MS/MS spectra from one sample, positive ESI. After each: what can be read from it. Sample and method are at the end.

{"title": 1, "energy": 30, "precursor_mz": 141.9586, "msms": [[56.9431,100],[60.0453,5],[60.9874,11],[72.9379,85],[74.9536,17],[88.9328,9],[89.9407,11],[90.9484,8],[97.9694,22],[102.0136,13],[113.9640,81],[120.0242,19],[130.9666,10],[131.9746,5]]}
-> Likely inorganic or metal-containing ion. Estimated probability 0.80. It comes off at 0.3 min.

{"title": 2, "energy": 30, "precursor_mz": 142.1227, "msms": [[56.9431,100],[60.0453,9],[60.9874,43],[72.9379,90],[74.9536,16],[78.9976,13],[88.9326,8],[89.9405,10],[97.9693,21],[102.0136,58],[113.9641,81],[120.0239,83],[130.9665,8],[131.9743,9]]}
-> Best ion formula, uncertain: C8H16NO+. The call may need more than this one scan. Much of the strong signal is not assigned to this ion. The spectrum may be mixed. It comes off at 0.3 min.

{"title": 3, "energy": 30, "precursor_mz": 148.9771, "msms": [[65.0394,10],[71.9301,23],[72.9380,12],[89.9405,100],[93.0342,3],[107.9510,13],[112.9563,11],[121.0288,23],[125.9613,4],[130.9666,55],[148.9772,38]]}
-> Likely inorganic or metal-containing ion. Estimated probability 0.80. The spectrum may be mixed. It comes off at 0.3 min.

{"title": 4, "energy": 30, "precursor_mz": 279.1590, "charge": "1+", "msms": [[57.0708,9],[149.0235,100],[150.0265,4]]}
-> Tentatively Dibutyl phthalate, CCCCOC(=O)c1ccccc1C(=O)OCCCC or a related isomer (C16H22O4, [M+H]+). Estimated probability 0.68. It comes off at 0.3 min.
Ranked candidates for C16H22O4 [M+H]+: Dibutyl phthalate, CCCCOC(=O)c1ccccc1C(=O)OCCCC 0.68 | Diisobutyl phthalate, CC(C)COC(=O)c1ccccc1C(=O)OCC(C)C 0.09 | not listed 0.23
Annotated peaks: 149.0235 C8H5O3+ loss of C8H18O | 57.0708 C4H9+

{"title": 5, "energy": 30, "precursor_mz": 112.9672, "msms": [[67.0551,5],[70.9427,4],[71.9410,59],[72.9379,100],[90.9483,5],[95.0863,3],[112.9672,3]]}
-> Likely inorganic or metal-containing ion. Estimated probability 0.80. It comes off at 0.3 min.

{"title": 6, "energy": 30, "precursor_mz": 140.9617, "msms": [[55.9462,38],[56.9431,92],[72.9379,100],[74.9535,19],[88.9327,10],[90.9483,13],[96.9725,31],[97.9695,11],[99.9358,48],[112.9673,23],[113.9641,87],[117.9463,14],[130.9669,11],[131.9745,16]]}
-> Likely inorganic or metal-containing ion. Estimated probability 0.80. It comes off at 0.3 min.

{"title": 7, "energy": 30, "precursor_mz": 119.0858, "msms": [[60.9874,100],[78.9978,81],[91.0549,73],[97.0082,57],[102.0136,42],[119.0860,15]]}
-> Precursor loses C2H4 to 91.0549. Low-mass fragments fit 91.0549 C7H7+. It comes off at 0.4 min.

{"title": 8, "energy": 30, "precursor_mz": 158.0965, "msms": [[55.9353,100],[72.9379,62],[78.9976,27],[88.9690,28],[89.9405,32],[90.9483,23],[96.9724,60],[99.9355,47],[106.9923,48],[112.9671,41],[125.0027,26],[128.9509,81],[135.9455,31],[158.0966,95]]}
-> Best ion formula, uncertain: C11H12N+. Possibly formed in the source. Much of the strong signal is not assigned to this ion. The spectrum may be mixed. It comes off at 0.4 min.

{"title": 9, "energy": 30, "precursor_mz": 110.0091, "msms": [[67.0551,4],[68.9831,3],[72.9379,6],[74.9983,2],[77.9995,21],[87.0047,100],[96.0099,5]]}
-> Likely magnesium adduct ion: MgC3H4NO2+. Estimated probability 0.76. The spectrum may be mixed. It comes off at 0.4 min.

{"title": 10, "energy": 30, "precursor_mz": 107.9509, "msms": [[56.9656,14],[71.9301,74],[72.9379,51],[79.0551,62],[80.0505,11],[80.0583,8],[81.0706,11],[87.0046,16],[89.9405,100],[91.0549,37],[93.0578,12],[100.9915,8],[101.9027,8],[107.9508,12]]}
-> Likely iron adduct ion: FeH4O3+. Estimated probability 0.97. It comes off at 0.4 min.

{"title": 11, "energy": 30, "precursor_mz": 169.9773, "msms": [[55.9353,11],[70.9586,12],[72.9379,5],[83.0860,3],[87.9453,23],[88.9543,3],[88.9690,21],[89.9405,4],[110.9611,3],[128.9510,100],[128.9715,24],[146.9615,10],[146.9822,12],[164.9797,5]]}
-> Likely inorganic or metal-containing ion. Estimated probability 0.80. It comes off at 0.4 min.

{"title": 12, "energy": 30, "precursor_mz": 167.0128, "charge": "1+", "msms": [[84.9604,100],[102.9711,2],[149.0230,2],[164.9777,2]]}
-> Likely inorganic or metal-containing ion. Estimated probability 0.80. It comes off at 0.4 min.

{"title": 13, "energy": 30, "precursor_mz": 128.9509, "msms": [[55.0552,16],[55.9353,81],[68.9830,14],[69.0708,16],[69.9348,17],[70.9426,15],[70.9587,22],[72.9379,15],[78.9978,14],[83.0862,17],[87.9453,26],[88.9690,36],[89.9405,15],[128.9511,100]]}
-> Likely iron adduct ion: FeC2H3NO2+. Estimated probability 0.97. It comes off at 0.4 min.

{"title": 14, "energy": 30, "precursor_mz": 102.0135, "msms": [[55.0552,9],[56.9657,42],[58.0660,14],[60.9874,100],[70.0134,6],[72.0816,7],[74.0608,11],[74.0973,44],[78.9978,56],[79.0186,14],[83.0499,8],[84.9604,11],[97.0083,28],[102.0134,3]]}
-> No annotation. It comes off at 0.4 min.

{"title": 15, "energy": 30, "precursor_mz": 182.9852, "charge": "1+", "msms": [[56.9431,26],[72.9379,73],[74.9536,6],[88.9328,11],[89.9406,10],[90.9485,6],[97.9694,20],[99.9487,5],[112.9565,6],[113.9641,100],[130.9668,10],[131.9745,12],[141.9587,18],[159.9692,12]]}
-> Likely inorganic or metal-containing ion. Estimated probability 0.80. It comes off at 0.4 min.

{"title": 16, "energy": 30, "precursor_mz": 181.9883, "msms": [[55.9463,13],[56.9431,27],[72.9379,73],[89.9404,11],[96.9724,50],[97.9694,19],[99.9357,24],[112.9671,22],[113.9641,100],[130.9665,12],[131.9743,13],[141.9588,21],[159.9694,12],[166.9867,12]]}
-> Likely inorganic or metal-containing ion. Estimated probability 0.80. It comes off at 0.5 min.

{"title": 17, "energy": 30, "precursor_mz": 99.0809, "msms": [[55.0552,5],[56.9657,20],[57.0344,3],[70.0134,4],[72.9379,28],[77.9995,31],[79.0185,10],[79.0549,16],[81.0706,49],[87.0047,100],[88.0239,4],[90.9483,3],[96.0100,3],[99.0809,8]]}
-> Ion formula C6H11O+; adduct and structure open. Much of the strong signal is not assigned to this ion. The spectrum may be mixed. It comes off at 0.5 min.

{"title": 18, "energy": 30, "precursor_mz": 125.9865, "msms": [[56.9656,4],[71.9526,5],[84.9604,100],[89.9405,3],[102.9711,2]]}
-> Likely calcium adduct ion: CaC3H4NO2+. Estimated probability 0.65. It comes off at 0.6 min.

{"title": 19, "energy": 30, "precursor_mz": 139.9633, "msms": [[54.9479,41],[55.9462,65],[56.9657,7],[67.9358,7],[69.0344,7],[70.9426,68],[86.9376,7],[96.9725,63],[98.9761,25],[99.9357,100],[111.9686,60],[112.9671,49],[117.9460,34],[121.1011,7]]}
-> Likely inorganic or metal-containing ion. Estimated probability 0.80. It comes off at 0.6 min.

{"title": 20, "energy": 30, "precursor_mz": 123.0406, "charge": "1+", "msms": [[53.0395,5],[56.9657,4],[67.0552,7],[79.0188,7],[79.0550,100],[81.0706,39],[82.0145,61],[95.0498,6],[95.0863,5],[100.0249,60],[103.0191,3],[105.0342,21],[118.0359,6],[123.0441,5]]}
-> Likely magnesium adduct ion: MgC4H7N2O+. This scan alone may not settle the call. Estimated probability 0.90. It comes off at 0.6 min.

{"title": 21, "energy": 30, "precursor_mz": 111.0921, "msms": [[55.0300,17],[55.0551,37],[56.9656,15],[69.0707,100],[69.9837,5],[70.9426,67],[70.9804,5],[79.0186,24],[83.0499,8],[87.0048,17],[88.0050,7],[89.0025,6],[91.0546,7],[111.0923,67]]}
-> Low-mass fragments fit 69.0707 C5H9+, 55.0551 C4H7+, 55.0300 C2H3N2+. The spectrum may be mixed. It comes off at 0.6 min.

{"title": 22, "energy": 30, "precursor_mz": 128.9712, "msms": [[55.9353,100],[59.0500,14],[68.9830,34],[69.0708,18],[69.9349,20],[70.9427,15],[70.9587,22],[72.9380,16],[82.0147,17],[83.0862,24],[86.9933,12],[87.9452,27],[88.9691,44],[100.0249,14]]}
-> Unknown. The spectrum may be mixed. It comes off at 0.7 min.

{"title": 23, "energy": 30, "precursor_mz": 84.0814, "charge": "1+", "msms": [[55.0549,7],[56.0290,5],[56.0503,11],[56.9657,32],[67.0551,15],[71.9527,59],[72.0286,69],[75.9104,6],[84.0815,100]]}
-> Precursor loses NH3 to 67.0551, C2H4 to 56.0503. Low-mass fragments fit 67.0551 C5H7+, 56.0503 C3H6N+, 55.0549 C4H7+. It comes off at 0.7 min.

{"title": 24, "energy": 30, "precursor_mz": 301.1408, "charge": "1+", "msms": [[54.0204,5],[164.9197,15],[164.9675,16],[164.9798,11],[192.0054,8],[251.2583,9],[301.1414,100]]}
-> Ion formula C16H22NaO4+; adduct and structure open. Another ion of the same compound would help confirm this. It comes off at 0.7 min.

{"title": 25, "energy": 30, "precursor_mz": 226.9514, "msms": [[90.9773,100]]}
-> Likely salt cluster ion: C3HO4F3Na3+. Estimated probability 0.97. It comes off at 0.7 min.

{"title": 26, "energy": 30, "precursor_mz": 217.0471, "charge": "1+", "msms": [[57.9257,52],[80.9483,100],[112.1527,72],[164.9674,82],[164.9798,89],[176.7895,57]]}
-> Likely inorganic or metal-containing ion. Estimated probability 0.65. It comes off at 0.7 min.

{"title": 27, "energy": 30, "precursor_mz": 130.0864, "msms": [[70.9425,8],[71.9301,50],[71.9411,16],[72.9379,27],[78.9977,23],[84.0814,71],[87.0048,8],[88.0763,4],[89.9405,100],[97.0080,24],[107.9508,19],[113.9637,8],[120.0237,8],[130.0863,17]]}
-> Likely formula C6H11NO2 ([M+H]+, ion C6H12NO2+). Much of the strong signal is not assigned to this ion. It comes off at 0.7 min.

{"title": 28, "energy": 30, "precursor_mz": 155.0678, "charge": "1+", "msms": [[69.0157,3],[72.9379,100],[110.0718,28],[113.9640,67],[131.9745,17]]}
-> Ion formula C6H12NaO3+; adduct and structure open. Another ion of the same compound would help confirm this. Much of the strong signal is not assigned to this ion. It comes off at 0.7 min.

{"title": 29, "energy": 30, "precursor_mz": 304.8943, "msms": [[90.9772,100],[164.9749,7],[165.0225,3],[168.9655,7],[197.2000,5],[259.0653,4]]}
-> Likely inorganic or metal-containing ion. Estimated probability 0.65. It comes off at 0.7 min.

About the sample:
Organism or sample type: Homo sapiens
Instrument: Thermo Q Exactive Orbitrap
Run details: method: positive mode, reversed phase; strain: 5637 bladder cancer cell line; material: cultured cells; time: 24 h; treatment: Hypoxia plus glucose restriction; chromatography: Reversed phase; Acquity UPLC HSS T3 (150 x 2.1mm,1.8um)
Title: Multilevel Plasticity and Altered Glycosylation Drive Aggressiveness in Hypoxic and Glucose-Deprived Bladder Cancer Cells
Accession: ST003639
